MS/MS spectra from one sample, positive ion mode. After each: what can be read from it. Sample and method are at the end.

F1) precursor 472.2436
strong (>30%): 180.1020 [C10H14NO2+]
medium (5-30%): 303.1701 [C17H23N2O3+] 347.1599 [C18H23N2O5+] 181.1053
weak (<5%): 124.0758 168.0656 348.1633 304.1736
Call: Likely formula C25H33N3O6 ([M+H]+, ion C25H34N3O6+). This scan alone may not settle the call. Confidence 0.72. Retention time: 205 s.

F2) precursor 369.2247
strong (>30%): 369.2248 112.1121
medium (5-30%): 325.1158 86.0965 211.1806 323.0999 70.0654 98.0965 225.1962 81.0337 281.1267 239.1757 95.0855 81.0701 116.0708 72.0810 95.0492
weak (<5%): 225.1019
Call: By mass alone: 116.0708 C5H10NO2+, 112.1121 C7H14N+, 98.0965 C6H12N+, 95.0855 C7H11+, 95.0492 C6H7O+, 86.0965 C5H12N+, 81.0701 C6H9+, 81.0337 C5H5O+, 72.0810 C4H10N+, 70.0654 C4H8N+. Possible markers: 86.0965 (leucine or isoleucine immonium), 70.0654 (proline immonium). Retention time: 207 s.

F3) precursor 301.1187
strong (>30%): 241.0970 [C14H13N2O2+] 285.1233 257.1283 [C15H17N2O2+] 283.1075 [C16H15N2O3+]
medium (5-30%): 255.1127 [C15H15N2O2+] 226.0734 [C13H10N2O2+•] 243.1130 [C14H15N2O2+] 229.0967 [C13H13N2O2+] 229.1334 [C14H17N2O+] 242.1010 240.0894 [C14H12N2O2+•] 186.0550 [C11H8NO2+] 81.0701 [C6H9+] 121.1013 [C9H13+] 234.0503 284.1105 180.1019 [C10H14NO2+] 86.0965
Call: Likely formula C16H16N2O4 ([M+H]+, ion C16H17N2O4+). Confidence 0.81. Retention time: 208 s.
Structure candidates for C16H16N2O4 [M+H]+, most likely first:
  C=CC1=C(C)C(=O)NC1=CC1=C(C)C(=CCC(=O)O)C(=O)N1 (in silico) (7%)
  C=CC1=C(C)C(=CC2=C(C)C(=CCC(=O)O)C(=O)N2)NC1=O (in silico) (7%)
  none of these (86%)

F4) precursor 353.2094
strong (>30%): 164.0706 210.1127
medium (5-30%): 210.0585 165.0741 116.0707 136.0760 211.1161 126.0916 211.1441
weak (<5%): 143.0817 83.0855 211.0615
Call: By mass alone: 136.0760 C8H10NO+, 126.0916 C7H12NO+, 116.0707 C5H10NO2+. Retention time: 211 s.

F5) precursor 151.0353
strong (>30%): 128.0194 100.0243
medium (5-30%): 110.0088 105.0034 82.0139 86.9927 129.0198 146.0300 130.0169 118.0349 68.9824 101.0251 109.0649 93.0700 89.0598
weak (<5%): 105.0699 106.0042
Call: Reads as magnesium adduct ion (MgC5H7N2O2+). Confidence 0.79. Retention time: 212 s.

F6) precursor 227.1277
strong (>30%): 140.0470 [C7H8O3+•] 155.0703 [C8H11O3+] 163.1117 [C11H15O+] 227.1277 [C12H19O4+ (precursor)] 135.1170 [C10H15+]
medium (5-30%): 95.0492 [C6H7O+] 95.0855 [C7H11+] 121.1013 [C9H13+] 123.0441 [C7H7O2+] 145.1013 [C11H13+] 93.0699 [C7H9+] 181.0497 90.9765 107.0856 [C8H11+] 81.0701 [C6H9+] 109.1013 [C8H13+] 181.1224 [C11H17O2+] 123.0806 [C8H11O+]
Call: Ion formula C12H19O4+; adduct and structure open. This scan alone may not settle the call. Confidence 0.98. Retention time: 214 s.

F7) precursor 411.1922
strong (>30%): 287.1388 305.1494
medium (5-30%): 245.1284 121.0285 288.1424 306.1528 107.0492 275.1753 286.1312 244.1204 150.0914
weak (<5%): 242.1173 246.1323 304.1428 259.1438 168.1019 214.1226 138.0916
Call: By mass alone: 150.0914 C9H12NO+, 107.0492 C7H7O+. Formula candidates: C23H27N2O5+ (score 0.12, explains 85%). Retention time: 214 s.

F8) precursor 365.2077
strong (>30%): 166.0862 [C9H12NO2+] 148.0758 [C9H10NO+]
medium (5-30%): 273.1595 [C16H21N2O2+] 291.1700 [C16H23N2O3+] 231.1490 [C14H19N2O+] 138.0915 [C8H12NO+] 194.0814 [C10H12NO3+] 167.0896 301.1544 [C17H21N2O3+] 136.0759 [C8H10NO+] 319.1648 [C17H23N2O4+] 240.1228 [C12H18NO4+] 222.1122 [C12H16NO3+]
weak (<5%): 274.1628 95.0854 [C7H11+] 149.0790 152.0706 [C8H10NO2+] 292.1733
Call: Ion formula probably C19H29N2O5+. Confidence 0.75. Retention time: 217 s.

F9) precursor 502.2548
strong (>30%): 345.1442 [C18H21N2O5+]
medium (5-30%): 346.1479 72.0810 [C4H10N+] 104.1070 [C5H14NO+] 86.0965 [C5H12N+] 70.0654 [C4H8N+] 333.1442 [C17H21N2O5+] 502.2561 [C26H36N3O7+ (precursor)] 138.0918 [C8H12NO+] 273.1230 [C15H17N2O3+] 95.0855 [C7H11+] 180.1021 [C10H14NO2+]
weak (<5%): 91.8884 470.2282 [C25H32N3O6+] 347.1608 [C18H23N2O5+] 170.1173 [C9H16NO2+] 120.0810 [C8H10N+] 81.0700
Call: Likely formula C26H35N3O7 ([M+H]+, ion C26H36N3O7+). This scan alone may not settle the call. Confidence 0.73. Retention time: 221 s.

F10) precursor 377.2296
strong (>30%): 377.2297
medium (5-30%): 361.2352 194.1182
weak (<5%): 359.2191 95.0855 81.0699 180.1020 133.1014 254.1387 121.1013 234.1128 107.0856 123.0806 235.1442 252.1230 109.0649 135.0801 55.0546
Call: Mass differences fit H2O to 359.2191. By mass alone: 135.0801 C9H11O+, 133.1014 C10H13+, 123.0806 C8H11O+, 121.1013 C9H13+, 109.0649 C7H9O+, 107.0856 C8H11+, 95.0855 C7H11+, 81.0699 C6H9+, 55.0546 C4H7+. Retention time: 226 s.

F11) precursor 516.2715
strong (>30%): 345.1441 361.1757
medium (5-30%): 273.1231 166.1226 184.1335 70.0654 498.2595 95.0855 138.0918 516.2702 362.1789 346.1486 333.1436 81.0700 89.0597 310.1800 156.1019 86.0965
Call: By mass alone: 166.1226 C10H16NO+, 156.1019 C8H14NO2+, 138.0918 C8H12NO+, 95.0855 C7H11+, 89.0597 C4H9O2+, 86.0965 C5H12N+, 81.0700 C6H9+, 70.0654 C4H8N+. Possible markers: 70.0654 (proline immonium). Formula candidates: C27H38N3O7+ (score 0.11, explains 92%). Retention time: 229 s.

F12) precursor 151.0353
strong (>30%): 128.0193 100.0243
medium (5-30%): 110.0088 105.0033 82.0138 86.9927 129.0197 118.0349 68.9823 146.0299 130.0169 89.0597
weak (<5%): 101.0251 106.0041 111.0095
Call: Reads as magnesium adduct ion (MgC5H7N2O2+). Confidence 0.79. Retention time: 231 s.

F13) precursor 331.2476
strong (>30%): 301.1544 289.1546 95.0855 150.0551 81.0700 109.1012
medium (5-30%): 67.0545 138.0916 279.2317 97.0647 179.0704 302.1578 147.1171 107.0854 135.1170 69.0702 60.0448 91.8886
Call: By mass alone: 147.1171 C11H15+, 138.0916 C8H12NO+, 109.1012 C8H13+, 107.0854 C8H11+, 97.0647 C6H9O+, 95.0855 C7H11+, 81.0700 C6H9+, 69.0702 C5H9+, 67.0545 C5H7+, 60.0448 C2H6NO+. Retention time: 232 s.

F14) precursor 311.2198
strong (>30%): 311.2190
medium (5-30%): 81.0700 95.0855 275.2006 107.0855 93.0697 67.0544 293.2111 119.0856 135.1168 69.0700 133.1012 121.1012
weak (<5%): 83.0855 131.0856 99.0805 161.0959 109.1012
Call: By mass alone: 135.1168 C10H15+, 133.1012 C10H13+, 121.1012 C9H13+, 119.0856 C9H11+, 109.1012 C8H13+, 107.0855 C8H11+, 99.0805 C6H11O+, 95.0855 C7H11+, 93.0697 C7H9+, 83.0855 C6H11+, 81.0700 C6H9+, 69.0700 C5H9+, 67.0544 C5H7+. Retention time: 238 s.

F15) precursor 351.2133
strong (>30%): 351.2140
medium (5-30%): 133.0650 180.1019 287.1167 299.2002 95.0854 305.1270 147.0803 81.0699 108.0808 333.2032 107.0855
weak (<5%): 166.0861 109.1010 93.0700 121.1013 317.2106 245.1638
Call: Ion formula probably C18H32NaO5+. Another ion of the same compound would help confirm this. Retention time: 238 s.

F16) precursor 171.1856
strong (>30%): 100.1120 [C6H14N+]
medium (5-30%): 142.1465 150.0141 89.0709 88.9525 148.9770 128.1436 [C8H18N+] 171.1853 [C10H23N2+ (precursor)] 111.0805 72.0810 [C4H10N+] 72.0446 122.0193 130.9668 101.1156
weak (<5%): 55.0548 [C4H7+] 83.0858 [C6H11+] 109.1015 113.1075
Call: Likely formula C10H22N2 ([M+H]+, ion C10H23N2+). Confidence 0.84. Retention time: 240 s.

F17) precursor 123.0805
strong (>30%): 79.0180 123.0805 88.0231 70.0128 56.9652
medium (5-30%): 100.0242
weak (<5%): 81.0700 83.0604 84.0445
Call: Likely formula C8H10O ([M+H]+, ion C8H11O+). Retention time: 249 s.

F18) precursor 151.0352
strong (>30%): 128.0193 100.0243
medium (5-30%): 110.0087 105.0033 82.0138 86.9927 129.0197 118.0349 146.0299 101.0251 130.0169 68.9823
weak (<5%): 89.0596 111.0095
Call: Reads as magnesium adduct ion (MgC5H7N2O2+). Confidence 0.79. Retention time: 255 s.

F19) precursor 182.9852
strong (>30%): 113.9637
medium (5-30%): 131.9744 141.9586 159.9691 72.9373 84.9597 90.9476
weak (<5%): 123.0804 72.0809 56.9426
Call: Reads as inorganic or metal-containing ion. Confidence 0.80. Retention time: 265 s.

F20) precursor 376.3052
strong (>30%): 137.0599 [C8H9O2+]
medium (5-30%): 120.0808 81.0700 [C6H9+] 95.0855 [C7H11+] 138.0632 93.0698 [C7H9+] 121.1013 [C9H13+] 72.0810 86.0964 295.2263 [C18H31O3+] 105.0698 [C8H9+]
weak (<5%): 123.0806 [C8H11O+] 55.0547 [C4H7+] 69.0701 [C5H9+] 109.1014 [C8H13+] 119.0855 166.0860 133.1015
Call: Likely formula C20H38O5 ([M+NH4]+, ion C20H42NO5+). This scan alone may not settle the call. Confidence 0.84. Retention time: 268 s.

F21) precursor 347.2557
strong (>30%): 347.2552 [C20H36NaO3+ (precursor)]
medium (5-30%): 136.0621 95.0855 [C7H11+] 81.0700 [C6H9+] 284.2227 109.1013 [C8H13+] 67.0546 [C5H7+] 151.0964 89.0598 133.1017 [C10H13+] 166.0533 93.0701 [C7H9+] 203.1801 [C15H23+] 83.0857 [C6H11+] 99.0441 [C5H7O2+] 107.0858 [C8H11+]
weak (<5%): 161.1325 [C12H17+] 109.0646 [C7H9O+]
Call: Ion formula probably C20H36NaO3+. Another ion of the same compound would help confirm this. Confidence 0.57. Retention time: 275 s.

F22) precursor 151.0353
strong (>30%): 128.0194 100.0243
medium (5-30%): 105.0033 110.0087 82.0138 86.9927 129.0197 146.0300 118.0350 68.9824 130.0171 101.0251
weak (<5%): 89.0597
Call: Reads as magnesium adduct ion (MgC5H7N2O2+). Confidence 0.79. Retention time: 277 s.

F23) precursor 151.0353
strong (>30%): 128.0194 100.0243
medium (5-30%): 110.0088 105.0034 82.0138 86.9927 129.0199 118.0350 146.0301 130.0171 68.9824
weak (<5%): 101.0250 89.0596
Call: Reads as magnesium adduct ion (MgC5H7N2O2+). Confidence 0.79. Retention time: 288 s.

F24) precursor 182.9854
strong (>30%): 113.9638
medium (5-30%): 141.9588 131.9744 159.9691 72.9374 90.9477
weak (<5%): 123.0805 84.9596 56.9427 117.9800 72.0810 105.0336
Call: Reads as inorganic or metal-containing ion. Confidence 0.80. Retention time: 294 s.

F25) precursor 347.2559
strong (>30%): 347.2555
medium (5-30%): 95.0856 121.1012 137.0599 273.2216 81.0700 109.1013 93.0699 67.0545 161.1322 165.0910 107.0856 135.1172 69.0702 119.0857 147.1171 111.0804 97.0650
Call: By mass alone: 161.1322 C12H17+, 147.1171 C11H15+, 137.0599 C8H9O2+, 135.1172 C10H15+, 121.1012 C9H13+, 119.0857 C9H11+, 111.0804 C7H11O+, 109.1013 C8H13+, 107.0856 C8H11+, 97.0650 C6H9O+, 95.0856 C7H11+, 93.0699 C7H9+, 81.0700 C6H9+, 69.0702 C5H9+, 67.0545 C5H7+. Formula candidates: C20H36NaO3+ (score 0.10, explains 100%). Retention time: 299 s.

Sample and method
Source: Homo sapiens
Mass spectrometer: Q Exactive
Study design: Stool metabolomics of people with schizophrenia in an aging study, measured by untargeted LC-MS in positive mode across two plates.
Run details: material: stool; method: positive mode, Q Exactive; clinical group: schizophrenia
Study: Schizophrenia and aging study
Accession: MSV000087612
